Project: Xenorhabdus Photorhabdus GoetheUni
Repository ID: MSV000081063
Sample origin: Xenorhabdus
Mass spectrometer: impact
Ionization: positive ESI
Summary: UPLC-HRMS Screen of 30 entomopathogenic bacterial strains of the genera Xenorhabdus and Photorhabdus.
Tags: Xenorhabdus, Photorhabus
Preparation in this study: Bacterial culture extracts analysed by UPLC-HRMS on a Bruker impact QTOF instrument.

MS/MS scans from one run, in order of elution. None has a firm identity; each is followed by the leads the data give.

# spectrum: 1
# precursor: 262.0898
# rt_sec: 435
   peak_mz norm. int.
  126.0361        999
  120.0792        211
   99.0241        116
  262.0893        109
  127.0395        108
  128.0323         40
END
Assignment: Formula candidates: C14H16NO2S+ (75% of fragment height).

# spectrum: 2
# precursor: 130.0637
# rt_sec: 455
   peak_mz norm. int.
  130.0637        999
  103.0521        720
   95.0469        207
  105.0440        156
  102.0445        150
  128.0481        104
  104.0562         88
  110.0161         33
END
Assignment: Ion formula probably C9H8N+. This spectrum alone may not be enough to confirm it.
Annotated peaks: 130.0637 precursor | 103.0521 C8H7+ (loss of HCN)

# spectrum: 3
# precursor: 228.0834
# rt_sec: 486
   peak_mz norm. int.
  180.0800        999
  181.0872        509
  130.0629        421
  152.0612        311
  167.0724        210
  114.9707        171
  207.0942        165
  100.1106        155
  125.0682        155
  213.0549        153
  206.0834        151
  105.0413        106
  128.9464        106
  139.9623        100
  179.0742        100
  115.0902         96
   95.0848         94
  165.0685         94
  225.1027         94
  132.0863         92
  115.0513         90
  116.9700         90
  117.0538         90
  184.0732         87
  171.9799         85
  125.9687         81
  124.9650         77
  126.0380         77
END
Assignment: Formula candidates: C14H14NS+ (55% of fragment height). The first would be C14H13NS as [M+H]+. If C14H14NS+: peaks explained: 180.0800 C13H10N+, 165.0685 C13H9+, 130.0629 C9H8N+, 115.0513 C9H7+. Neutral losses: CH4S to 180.0800.
